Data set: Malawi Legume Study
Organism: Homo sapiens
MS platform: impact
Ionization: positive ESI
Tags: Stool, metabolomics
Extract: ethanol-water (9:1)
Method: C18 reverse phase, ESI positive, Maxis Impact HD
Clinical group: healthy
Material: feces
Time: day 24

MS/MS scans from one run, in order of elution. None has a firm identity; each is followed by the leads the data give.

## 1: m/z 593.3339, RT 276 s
180.1061, 100; 303.1682, 93; 343.1677, 44; 344.1667, 22 C23H22NO2+; 591.3150, 19; 301.1538, 18 C17H21N2O3+; 555.2622, 15; 304.1690, 15; 593.3398, 14 C33H45N4O6+ (precursor); 164.0737, 10; 573.2789, 10; 271.1508, 9; 468.2477, 9 C26H34N3O5+; 181.1106, 8; 225.1634, 7 C17H21+; 574.2877, 6; 240.1116, 6 C14H14N3O+; 345.1812, 5 C19H25N2O4+; 365.9888, 5; 411.1965, 5; 165.0828, 5; 224.1168, 5 C14H14N3+
Interpretation: Ion C33H45N4O6+, likely [M+H]+ of C33H44N4O6; structure open. Class: Tetrapyrroles and derivatives.
Chance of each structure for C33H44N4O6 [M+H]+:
0.47 Urobilinogen, CCC1=C(C)C(Cc2[nH]c(Cc3[nH]c(CC4NC(=O)C(C)=C4CC)c(C)c3CCC(=O)O)c(CCC(=O)O)c2C)NC1=O
0.14 CCC1=C(C)C(Cc2[nH]c(Cc3[nH]c(CC4NC(=O)C(CC)=C4C)c(C)c3CCC(=O)O)c(CCC(=O)O)c2C)NC1=O
0.39 other

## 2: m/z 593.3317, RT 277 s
303.1729, 100; 180.1043, 60; 343.1666, 32 C19H23N2O4+; 591.3159, 26; 468.2475, 22 C26H34N3O5+; 344.1638, 21 C23H22NO2+; 573.2720, 17; 593.3274, 16 C33H45N4O6+ (precursor); 301.1551, 14 C17H21N2O3+; 467.2266, 9 C25H31N4O5+; 195.1246, 8 C9H15N4O+; 234.8766, 8; 555.2637, 8; 345.1670, 7; 402.0470, 6; 572.8638, 6; 512.2993, 6 C30H42NO6+ (loss of C3H3N3); 556.2769, 6; 219.1149, 6; 551.2326, 6; 172.0522, 5; 262.7435, 5
Interpretation: Ion C33H45N4O6+, likely [M+H]+ of C33H44N4O6; structure open. Class: Tetrapyrroles and derivatives.
Chance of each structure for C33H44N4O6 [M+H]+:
0.46 Urobilinogen, CCC1=C(C)C(Cc2[nH]c(Cc3[nH]c(CC4NC(=O)C(C)=C4CC)c(C)c3CCC(=O)O)c(CCC(=O)O)c2C)NC1=O
0.54 other

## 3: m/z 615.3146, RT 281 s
615.3156, 100 C33H44N4NaO6+ (precursor); 313.1540, 73; 202.0877, 46 C12H12NO2+; 325.1484, 28; 314.1576, 18; 613.3054, 11; 490.2272, 6; 511.2095, 6 C30H32NaO6+; 245.9361, 6; 493.2005, 5; 180.1050, 5; 311.1385, 5; 413.2278, 5; 136.9256, 4; 146.0602, 4 C9H8NO+; 203.0851, 4 C16H11+; 357.2797, 4 C24H37O2+; 366.1496, 4 C23H21NNaO2+; 188.0683, 4 C9H11NNaO2+; 347.1351, 3; 190.9558, 3; 190.0871, 3 C11H12NO2+
Interpretation: Ion C33H44N4NaO6+, likely [M+Na]+ of C33H44N4O6; structure open.
Chance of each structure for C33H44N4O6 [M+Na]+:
0.27 CCC1=C(C)C(Cc2[nH]c(Cc3[nH]c(CC4NC(=O)C(CC)=C4C)c(C)c3CCC(=O)O)c(CCC(=O)O)c2C)NC1=O
0.26 Urobilinogen, CCC1=C(C)C(Cc2[nH]c(Cc3[nH]c(CC4NC(=O)C(C)=C4CC)c(C)c3CCC(=O)O)c(CCC(=O)O)c2C)NC1=O
0.47 other

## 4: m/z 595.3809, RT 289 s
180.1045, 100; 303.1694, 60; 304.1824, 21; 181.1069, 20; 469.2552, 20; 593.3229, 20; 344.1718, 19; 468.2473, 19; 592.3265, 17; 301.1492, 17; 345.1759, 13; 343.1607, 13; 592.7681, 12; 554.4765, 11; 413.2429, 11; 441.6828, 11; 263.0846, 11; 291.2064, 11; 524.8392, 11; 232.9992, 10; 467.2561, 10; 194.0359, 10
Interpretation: Ion formula C33H55O9+; adduct and structure open. A better scan would help confirm this. Some main peaks are unassigned, so the spectrum may be mixed.

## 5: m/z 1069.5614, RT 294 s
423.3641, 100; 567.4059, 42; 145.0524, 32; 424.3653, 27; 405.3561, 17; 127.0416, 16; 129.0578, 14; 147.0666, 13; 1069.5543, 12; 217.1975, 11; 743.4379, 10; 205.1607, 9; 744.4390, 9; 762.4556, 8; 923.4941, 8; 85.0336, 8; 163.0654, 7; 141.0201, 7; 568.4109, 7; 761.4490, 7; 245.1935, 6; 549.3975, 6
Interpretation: Ion formula C54H85O21+; adduct and structure open. A better scan would help confirm this.

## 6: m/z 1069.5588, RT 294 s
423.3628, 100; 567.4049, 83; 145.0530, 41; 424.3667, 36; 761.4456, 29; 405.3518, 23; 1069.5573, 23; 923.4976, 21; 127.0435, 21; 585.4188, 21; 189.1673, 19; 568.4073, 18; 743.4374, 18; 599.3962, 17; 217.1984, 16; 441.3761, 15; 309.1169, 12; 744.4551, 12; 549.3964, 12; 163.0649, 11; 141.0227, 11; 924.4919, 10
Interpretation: [M+H]+ of C54H84O21; a weak lead is Soyasaponin bg, CC1=C(O)C(=O)CC(OC2CC(C)(C)CC3C4=CCC5C6(C)CCC(OC7OC(C(=O)O)C(O)C(O)C7OC7OC(CO)C(O)C(O)C7OC7OC(C)C(O)C(O)C7O)C(C)(CO)C6CCC5(C)C4(C)CCC23C)O1 or something close to it.

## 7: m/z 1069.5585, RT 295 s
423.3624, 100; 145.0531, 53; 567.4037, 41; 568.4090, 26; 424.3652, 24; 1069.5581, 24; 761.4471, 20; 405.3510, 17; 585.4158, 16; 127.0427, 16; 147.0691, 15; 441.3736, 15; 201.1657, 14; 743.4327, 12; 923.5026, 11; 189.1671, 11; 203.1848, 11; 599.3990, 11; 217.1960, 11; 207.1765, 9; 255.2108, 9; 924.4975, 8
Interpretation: Ion formula C54H85O21+; adduct and structure open. A better scan would help confirm this.

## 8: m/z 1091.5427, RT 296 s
1091.5433, 100 C54H84NaO21+ (precursor); 507.1320, 42; 445.1284, 18; 331.0986, 15; 446.1374, 13; 332.1123, 10; 508.1355, 9; 75.0519, 9; 125.1333, 9 C9H17+; 427.1278, 8; 1089.0254, 8; 199.0217, 8 C6H8NaO6+; 361.0745, 8; 488.0089, 8; 982.4255, 8; 1012.5189, 7; 758.4884, 7; 796.8750, 7; 1085.6583, 7; 391.1201, 7; 557.0367, 7; 765.9329, 7
Interpretation: Likely Soyasaponin bg, CC1=C(O)C(=O)CC(OC2CC(C)(C)CC3C4=CCC5C6(C)CCC(OC7OC(C(=O)O)C(O)C(O)C7OC7OC(CO)C(O)C(O)C7OC7OC(C)C(O)C(O)C7O)C(C)(CO)C6CCC5(C)C4(C)CCC23C)O1 or a close isomer (C54H84O21, [M+Na]+).
Chance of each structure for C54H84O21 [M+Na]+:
0.79 Soyasaponin bg, CC1=C(O)C(=O)CC(OC2CC(C)(C)CC3C4=CCC5C6(C)CCC(OC7OC(C(=O)O)C(O)C(O)C7OC7OC(CO)C(O)C(O)C7OC7OC(C)C(O)C(O)C7O)C(C)(CO)C6CCC5(C)C4(C)CCC23C)O1
0.21 other

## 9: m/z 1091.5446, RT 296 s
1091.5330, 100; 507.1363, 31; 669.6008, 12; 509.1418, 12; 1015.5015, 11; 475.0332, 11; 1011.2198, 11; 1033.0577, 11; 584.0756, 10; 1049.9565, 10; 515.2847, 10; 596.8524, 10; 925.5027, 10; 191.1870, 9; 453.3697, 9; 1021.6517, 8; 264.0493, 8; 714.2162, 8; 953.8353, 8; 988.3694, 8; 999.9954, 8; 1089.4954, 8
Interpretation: Tentative composition C54H84NaO21+. A better scan would help confirm this.

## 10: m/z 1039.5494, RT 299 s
423.3617, 100 C30H47O+; 567.3995, 50; 568.4050, 39; 761.4370, 33 C38H65O15+; 405.3545, 29; 424.3610, 23; 743.4449, 23 C35H67O16+; 145.0519, 20; 893.4861, 16 C47H73O16+; 147.0669, 15; 243.0942, 15; 805.4287, 15; 585.4091, 14; 744.4474, 14; 345.1358, 13 C19H21O6+; 217.2016, 13; 365.3223, 12 C27H41+; 567.3228, 12; 406.3552, 12; 205.1961, 12 C15H25+; 725.4239, 12 C42H61O10+; 581.3475, 11 C35H49O7+
Interpretation: Likely 3-Rha(1-2)Ara(1-2)GluA-22-DDMP Soyasaponenol B (NMR), CC1=C(O)C(=O)CC(OC2CC(C)(C)CC3C4=CCC5C6(C)CCC(OC7OC(C(=O)O)C(O)C(O)C7OC7OCC(O)C(O)C7OC7OC(C)C(O)C(O)C7O)C(C)(CO)C6CCC5(C)C4(C)CCC23C)O1 or a close isomer (C53H82O20, [M+H]+).
Chance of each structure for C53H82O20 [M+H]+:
0.85 3-Rha(1-2)Ara(1-2)GluA-22-DDMP Soyasaponenol B (NMR), CC1=C(O)C(=O)CC(OC2CC(C)(C)CC3C4=CCC5C6(C)CCC(OC7OC(C(=O)O)C(O)C(O)C7OC7OCC(O)C(O)C7OC7OC(C)C(O)C(O)C7O)C(C)(CO)C6CCC5(C)C4(C)CCC23C)O1
0.15 other

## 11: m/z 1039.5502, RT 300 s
423.3622, 100 C30H47O+; 567.4026, 71; 568.4067, 57; 145.0525, 47; 743.4402, 40; 424.3707, 32; 585.4252, 28 C29H61O11+; 203.1805, 25 C15H23+; 441.3699, 21 C30H49O2+; 405.3498, 20 C30H45+; 599.3839, 19 C32H55O10+; 731.4749, 17; 147.0690, 17; 127.0415, 16; 365.3200, 16 C27H41+; 217.1972, 15; 549.3941, 15; 121.1062, 14; 744.4287, 13; 893.4992, 12 C51H73O13+; 581.3798, 11 C36H53O6+; 83.0540, 11
Interpretation: Likely 3-Rha(1-2)Ara(1-2)GluA-22-DDMP Soyasaponenol B (NMR), CC1=C(O)C(=O)CC(OC2CC(C)(C)CC3C4=CCC5C6(C)CCC(OC7OC(C(=O)O)C(O)C(O)C7OC7OCC(O)C(O)C7OC7OC(C)C(O)C(O)C7O)C(C)(CO)C6CCC5(C)C4(C)CCC23C)O1 or a close isomer (C53H82O20, [M+H]+).
Chance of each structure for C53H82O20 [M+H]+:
0.77 3-Rha(1-2)Ara(1-2)GluA-22-DDMP Soyasaponenol B (NMR), CC1=C(O)C(=O)CC(OC2CC(C)(C)CC3C4=CCC5C6(C)CCC(OC7OC(C(=O)O)C(O)C(O)C7OC7OCC(O)C(O)C7OC7OC(C)C(O)C(O)C7O)C(C)(CO)C6CCC5(C)C4(C)CCC23C)O1
0.23 other

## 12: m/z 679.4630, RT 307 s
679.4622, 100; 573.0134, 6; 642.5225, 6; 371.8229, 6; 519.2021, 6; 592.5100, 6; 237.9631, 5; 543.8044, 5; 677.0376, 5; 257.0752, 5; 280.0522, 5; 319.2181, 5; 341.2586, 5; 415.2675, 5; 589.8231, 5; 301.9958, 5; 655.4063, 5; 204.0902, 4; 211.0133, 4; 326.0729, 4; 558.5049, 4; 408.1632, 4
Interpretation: Tentative composition C33H68NaO12+. This ion alone may not settle the call.

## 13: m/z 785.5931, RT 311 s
357.2798, 100 C24H37O2+; 358.2828, 26; 375.2901, 14 C24H39O3+; 376.2947, 4; 359.2853, 3; 175.1506, 3; 215.1823, 3; 161.1355, 3; 339.2698, 3; 195.1400, 3; 247.1716, 3; 201.1666, 2; 275.2011, 2; 243.2139, 2; 135.1202, 2; 785.5893, 2 C48H81O8+ (precursor)
Interpretation: Ion formula C48H81O8+; adduct and structure open. Class: Steroids and steroid derivatives. A better scan would help confirm this.

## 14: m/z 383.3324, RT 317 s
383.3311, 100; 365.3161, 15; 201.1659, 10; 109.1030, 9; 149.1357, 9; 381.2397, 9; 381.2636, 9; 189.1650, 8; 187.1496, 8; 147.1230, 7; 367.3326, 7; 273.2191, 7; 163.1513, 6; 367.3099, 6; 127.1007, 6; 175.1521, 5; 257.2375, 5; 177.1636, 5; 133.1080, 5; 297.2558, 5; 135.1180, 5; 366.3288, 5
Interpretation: Ion formula C27H43O+; adduct and structure open. A better scan would help confirm this.

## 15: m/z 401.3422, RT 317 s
383.3329, 100 C27H43O+ (loss of H2O); 127.1161, 45; 384.3372, 29; 365.3186, 26 C27H41+ (loss of 2 H2O); 203.1847, 14; 161.1364, 13; 133.1062, 12; 121.1064, 11; 109.1040, 9; 145.1063, 9; 201.1667, 9; 136.1195, 8; 185.1369, 8; 135.1216, 8; 189.1630, 8 C14H21+; 228.1852, 7; 175.1526, 7; 137.1390, 7; 229.1994, 7; 119.0878, 7; 153.1270, 7 C10H17O+; 383.2675, 6
Interpretation: Ion formula C27H45O2+; adduct and structure open. Class: Steroids and steroid derivatives. A better scan would help confirm this.
Chance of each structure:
0.09 20,22-dihydroxycholesterol, CC(C)CCC(O)C(C)(O)C1CCC2C3CC=C4CC(O)CCC4(C)C3CCC21C as [M+H-H2O]+
0.08 alfacalcidol, C=C1C(=CC=C2CCCC3(C)C2CCC3C(C)CCCC(C)C)CC(O)CC1O as [M+H]+
0.07 7alpha,25-dihydroxycholesterol, CC(CCCC(C)(C)O)C1CCC2C3C(O)C=C4CC(O)CCC4(C)C3CCC12C as [M+H-H2O]+
0.03 24-oxocholesterol (LMST01010133), CC(C)C(=O)CCC(C)C1CCC2C3CC=C4CC(O)CCC4(C)C3CCC12C as [M+H]+
0.73 other

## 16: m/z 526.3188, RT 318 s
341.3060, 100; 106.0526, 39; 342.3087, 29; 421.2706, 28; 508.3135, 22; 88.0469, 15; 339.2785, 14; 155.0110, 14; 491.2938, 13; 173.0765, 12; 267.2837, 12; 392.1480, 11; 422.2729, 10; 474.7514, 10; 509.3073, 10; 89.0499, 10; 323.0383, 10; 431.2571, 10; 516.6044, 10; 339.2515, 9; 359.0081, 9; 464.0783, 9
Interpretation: Tentative composition C24H49NO9P+. A better scan would help confirm this.

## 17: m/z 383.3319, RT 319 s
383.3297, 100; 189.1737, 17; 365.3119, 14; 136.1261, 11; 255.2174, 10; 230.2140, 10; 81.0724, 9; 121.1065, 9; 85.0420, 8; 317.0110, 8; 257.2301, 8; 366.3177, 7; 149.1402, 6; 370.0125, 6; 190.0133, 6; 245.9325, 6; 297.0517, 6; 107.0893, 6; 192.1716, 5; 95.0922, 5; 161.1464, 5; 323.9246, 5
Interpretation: Ion formula C27H43O+; adduct and structure open. A better scan would help confirm this.

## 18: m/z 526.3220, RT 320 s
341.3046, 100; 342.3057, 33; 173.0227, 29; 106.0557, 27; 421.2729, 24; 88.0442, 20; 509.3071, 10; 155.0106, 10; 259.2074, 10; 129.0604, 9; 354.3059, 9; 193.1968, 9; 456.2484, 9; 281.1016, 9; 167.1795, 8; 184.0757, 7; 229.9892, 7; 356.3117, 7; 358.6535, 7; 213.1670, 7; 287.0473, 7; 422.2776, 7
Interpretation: No confident formula. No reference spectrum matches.

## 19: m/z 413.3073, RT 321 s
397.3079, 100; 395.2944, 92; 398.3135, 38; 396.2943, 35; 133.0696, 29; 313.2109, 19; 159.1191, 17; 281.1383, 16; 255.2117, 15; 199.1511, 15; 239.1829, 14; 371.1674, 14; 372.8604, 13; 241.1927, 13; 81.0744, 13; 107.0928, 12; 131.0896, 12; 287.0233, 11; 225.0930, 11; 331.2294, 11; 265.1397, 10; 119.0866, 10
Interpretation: Tentative composition C27H41O3+.

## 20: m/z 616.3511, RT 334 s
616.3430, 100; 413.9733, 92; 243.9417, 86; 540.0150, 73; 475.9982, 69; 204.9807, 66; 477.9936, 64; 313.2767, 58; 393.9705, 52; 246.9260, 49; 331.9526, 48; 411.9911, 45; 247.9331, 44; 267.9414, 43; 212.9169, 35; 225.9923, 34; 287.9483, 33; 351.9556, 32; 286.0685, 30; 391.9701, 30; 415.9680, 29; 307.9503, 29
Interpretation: Tentative composition C27H55NO12P+. A better scan would help confirm this. Some main peaks are unassigned, so the spectrum may be mixed.

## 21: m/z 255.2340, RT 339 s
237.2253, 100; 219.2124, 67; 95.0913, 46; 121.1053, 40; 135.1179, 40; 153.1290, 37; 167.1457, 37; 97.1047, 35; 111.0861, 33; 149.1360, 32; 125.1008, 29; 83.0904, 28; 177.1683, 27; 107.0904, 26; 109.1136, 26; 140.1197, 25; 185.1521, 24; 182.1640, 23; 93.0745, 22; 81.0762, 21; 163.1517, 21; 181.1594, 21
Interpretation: Tentative composition C16H31O2+. Some main peaks are unassigned, so the spectrum may be mixed.

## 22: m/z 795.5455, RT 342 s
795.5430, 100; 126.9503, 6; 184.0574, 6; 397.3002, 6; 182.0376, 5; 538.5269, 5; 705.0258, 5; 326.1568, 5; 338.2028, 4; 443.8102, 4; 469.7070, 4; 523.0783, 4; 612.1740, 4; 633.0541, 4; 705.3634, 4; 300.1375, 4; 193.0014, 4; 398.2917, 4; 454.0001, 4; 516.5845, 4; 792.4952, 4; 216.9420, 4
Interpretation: Ion formula C39H80NaO14+; adduct and structure open. This ion alone may not settle the call.
